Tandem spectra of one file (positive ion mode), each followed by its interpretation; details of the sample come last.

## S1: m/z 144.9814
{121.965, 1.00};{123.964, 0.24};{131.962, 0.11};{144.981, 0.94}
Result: Reads as inorganic or metal-containing ion. Confidence 0.80. Retention 14.5 min.

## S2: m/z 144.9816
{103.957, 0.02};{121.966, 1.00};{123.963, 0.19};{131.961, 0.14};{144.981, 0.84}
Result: Reads as inorganic or metal-containing ion. Confidence 0.80. Retention 14.5 min.

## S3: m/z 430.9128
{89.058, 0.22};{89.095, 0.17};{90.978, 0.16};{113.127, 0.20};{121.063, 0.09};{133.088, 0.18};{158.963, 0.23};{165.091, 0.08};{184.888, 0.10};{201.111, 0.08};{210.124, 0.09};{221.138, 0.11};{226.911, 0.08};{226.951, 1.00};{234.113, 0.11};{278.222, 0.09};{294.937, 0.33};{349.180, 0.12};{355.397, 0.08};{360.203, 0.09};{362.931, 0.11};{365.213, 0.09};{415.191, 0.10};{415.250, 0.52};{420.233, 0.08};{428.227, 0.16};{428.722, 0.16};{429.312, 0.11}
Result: Reads as inorganic or metal-containing ion. A better scan would help confirm this. Confidence 0.78. Retention 14.5 min.

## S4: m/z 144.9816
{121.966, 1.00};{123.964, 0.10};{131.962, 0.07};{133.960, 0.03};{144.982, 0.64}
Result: Reads as inorganic or metal-containing ion. Confidence 0.80. Retention 14.6 min.

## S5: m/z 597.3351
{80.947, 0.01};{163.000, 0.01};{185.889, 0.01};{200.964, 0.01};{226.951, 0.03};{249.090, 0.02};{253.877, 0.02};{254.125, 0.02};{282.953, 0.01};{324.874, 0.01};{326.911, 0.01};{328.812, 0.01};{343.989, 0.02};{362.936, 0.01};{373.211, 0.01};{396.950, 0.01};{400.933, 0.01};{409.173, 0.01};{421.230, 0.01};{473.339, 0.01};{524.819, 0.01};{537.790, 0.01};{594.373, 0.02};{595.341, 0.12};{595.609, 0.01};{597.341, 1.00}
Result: Tentative composition C30H54KO9+. This ion alone may not settle the call. Retention 14.6 min.

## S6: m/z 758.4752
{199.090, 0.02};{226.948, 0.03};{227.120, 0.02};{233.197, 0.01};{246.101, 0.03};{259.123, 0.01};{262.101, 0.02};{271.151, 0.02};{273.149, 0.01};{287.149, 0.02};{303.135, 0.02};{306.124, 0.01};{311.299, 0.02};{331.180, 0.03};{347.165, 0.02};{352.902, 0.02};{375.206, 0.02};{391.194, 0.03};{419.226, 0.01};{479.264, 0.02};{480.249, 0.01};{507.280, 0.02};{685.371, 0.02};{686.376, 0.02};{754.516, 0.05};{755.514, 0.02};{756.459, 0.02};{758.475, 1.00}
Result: The ion is C32H72NO18+. This ion alone may not settle the call. Retention 14.6 min.

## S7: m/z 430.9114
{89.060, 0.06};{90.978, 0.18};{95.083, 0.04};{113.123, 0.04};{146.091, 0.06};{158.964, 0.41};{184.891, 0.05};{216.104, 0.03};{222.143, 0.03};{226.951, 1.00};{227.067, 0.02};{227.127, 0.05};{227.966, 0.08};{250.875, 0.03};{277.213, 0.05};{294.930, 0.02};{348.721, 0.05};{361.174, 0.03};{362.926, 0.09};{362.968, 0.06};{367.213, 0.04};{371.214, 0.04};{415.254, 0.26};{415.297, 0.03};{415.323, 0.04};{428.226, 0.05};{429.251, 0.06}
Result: Reads as inorganic or metal-containing ion. Confidence 0.80. Retention 14.6 min.

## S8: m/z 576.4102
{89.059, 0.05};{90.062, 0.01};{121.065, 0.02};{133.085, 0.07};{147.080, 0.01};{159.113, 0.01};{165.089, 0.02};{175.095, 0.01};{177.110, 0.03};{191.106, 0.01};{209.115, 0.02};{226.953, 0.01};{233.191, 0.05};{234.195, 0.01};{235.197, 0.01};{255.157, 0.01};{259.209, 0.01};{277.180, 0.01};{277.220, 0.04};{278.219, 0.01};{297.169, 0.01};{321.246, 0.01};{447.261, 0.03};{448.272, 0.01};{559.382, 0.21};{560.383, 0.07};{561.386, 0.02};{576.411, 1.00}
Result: Likely Anapoe-X-114, CC(C)(C)CC(C)(C)c1ccc(OCCOCCOCCOCCOCCOCCOCCOCCO)cc1 (C30H54O9, [M+NH4]+). Confidence 0.74. Retention 14.6 min.
Fragment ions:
89.059 = C4H9O2+ from *CCOCCO
121.065 = C8H9O+
133.085 = C6H13O3+ from *CCOCCOCCO
147.080 = C10H11O+
165.089 = C10H13O2+
177.110 = C8H17O4+ from *CCOCCOCCOCCO
209.115 = C12H17O3+
447.261 = C22H39O9+ from *c1ccc(OCCOCCOCCOCCOCCOCCOCCOCCO)cc1
559.382 = C30H55O9+ (NH3 lost)
576.411 = precursor
Candidates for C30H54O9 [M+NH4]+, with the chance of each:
Anapoe-X-114, CC(C)(C)CC(C)(C)c1ccc(OCCOCCOCCOCCOCCOCCOCCOCCO)cc1 (0.74)
CCCCCCCCc1ccc(OCCOCCOCCOCCOCCOCCOCCOCCO)cc1 (0.04)
other (0.22)

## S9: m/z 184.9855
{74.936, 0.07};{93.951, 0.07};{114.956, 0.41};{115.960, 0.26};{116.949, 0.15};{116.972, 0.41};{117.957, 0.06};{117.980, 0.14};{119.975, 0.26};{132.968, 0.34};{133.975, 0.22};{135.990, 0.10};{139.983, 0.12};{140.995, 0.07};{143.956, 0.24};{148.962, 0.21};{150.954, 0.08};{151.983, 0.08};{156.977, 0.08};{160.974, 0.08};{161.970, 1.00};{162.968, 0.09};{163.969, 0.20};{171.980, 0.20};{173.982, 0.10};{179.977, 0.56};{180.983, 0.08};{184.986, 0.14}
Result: Reads as inorganic or metal-containing ion. A better scan would help confirm this. Confidence 0.78. Retention 14.6 min.

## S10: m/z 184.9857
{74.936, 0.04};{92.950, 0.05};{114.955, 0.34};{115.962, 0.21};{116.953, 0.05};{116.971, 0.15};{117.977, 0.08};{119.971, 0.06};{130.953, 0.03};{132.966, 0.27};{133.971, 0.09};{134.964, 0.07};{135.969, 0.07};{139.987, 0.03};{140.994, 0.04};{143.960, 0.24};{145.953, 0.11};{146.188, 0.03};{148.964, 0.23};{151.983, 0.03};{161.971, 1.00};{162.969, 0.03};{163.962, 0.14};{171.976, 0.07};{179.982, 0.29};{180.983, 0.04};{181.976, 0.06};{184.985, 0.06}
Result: Reads as inorganic or metal-containing ion. Confidence 0.80. Retention 14.7 min.

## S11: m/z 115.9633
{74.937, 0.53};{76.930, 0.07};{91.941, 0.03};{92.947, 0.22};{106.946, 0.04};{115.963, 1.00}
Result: Reads as inorganic or metal-containing ion. A better scan would help confirm this. Confidence 0.75. Retention 14.7 min.

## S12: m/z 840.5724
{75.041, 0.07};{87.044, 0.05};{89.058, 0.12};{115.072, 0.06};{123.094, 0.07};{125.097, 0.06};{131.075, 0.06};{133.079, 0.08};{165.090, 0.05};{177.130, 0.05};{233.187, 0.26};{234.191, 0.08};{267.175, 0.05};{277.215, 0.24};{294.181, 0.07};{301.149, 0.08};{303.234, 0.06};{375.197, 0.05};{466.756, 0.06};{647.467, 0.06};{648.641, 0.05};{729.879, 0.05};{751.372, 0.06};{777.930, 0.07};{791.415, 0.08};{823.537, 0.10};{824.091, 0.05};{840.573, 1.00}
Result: Tentative composition C42H82NO15+. The call may need more than this one scan. Confidence 0.52. Retention 14.7 min.
Fragment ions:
87.044 = C4H7O2+
89.058 = C4H9O2+
125.097 = C8H13O+
165.090 = C10H13O2+
267.175 = C19H23O+
277.215 = C18H29O2+
301.149 = C11H25O9+
647.467 = C35H67O10+
823.537 = C42H79O15+ (NH3 lost)
840.573 = precursor
Candidates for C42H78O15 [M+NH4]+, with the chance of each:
Triton X-100.14, CC(C)(C)CC(C)(C)c1ccc(OCCOCCOCCOCCOCCOCCOCCOCCOCCOCCOCCOCCOCCOCCO)cc1 (0.16)
CCCCCCCCc1ccc(OCCOCCOCCOCCOCCOCCOCCOCCOCCOCCOCCOCCOCCOCCO)cc1 (0.09)
other (0.75)

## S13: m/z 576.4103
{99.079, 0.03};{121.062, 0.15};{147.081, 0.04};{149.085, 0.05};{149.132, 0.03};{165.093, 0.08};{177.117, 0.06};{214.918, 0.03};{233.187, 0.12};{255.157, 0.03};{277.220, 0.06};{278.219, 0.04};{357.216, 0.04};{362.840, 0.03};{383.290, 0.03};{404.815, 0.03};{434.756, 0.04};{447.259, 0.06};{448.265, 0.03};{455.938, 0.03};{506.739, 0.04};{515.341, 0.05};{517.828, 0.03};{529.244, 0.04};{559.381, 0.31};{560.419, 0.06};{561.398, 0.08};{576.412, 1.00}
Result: The ion is C30H58NO9+. A better scan would help confirm this. Retention 14.7 min.

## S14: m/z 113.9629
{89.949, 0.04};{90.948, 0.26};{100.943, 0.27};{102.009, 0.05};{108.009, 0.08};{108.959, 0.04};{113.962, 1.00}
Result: Reads as inorganic or metal-containing ion. Confidence 0.80. Retention 14.7 min.

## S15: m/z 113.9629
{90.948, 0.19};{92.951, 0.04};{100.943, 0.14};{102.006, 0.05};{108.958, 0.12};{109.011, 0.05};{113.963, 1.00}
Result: Reads as inorganic or metal-containing ion. Confidence 0.80. Retention 14.7 min.

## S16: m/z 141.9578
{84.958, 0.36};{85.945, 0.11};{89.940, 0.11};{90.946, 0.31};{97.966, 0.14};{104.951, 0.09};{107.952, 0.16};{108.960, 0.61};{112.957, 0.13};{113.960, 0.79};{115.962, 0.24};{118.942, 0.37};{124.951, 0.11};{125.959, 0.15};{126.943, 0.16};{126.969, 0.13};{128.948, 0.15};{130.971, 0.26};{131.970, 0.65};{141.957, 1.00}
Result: Reads as inorganic or metal-containing ion. Confidence 0.80. Retention 14.7 min.

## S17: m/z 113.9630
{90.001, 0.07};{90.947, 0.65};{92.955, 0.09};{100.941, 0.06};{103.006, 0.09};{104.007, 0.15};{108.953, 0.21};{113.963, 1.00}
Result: Likely iron adduct ion: FeC2H4NO+. A better scan would help confirm this. Confidence 0.94. Retention 14.8 min.

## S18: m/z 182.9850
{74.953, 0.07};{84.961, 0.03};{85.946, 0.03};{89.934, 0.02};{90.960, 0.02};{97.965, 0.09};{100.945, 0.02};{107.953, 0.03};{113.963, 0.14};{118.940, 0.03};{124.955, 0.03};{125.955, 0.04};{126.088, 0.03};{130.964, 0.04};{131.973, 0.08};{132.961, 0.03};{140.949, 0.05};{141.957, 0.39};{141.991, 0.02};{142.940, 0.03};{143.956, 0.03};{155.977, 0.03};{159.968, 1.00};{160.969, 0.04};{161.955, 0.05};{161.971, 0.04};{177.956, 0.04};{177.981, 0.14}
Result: Reads as inorganic or metal-containing ion. Confidence 0.80. Retention 14.8 min.

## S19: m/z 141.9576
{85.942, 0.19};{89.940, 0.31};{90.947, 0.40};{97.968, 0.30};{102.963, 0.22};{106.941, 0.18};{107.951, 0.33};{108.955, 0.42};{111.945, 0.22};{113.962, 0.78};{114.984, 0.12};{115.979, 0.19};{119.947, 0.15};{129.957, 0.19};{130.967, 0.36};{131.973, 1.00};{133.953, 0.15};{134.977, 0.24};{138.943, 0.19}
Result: Reads as inorganic or metal-containing ion. Confidence 0.80. Retention 14.8 min.

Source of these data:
Source: Citrus sinensis
Acquired on: maXis 4G
Material: leaf
Extract: ethanol (100%)
Title: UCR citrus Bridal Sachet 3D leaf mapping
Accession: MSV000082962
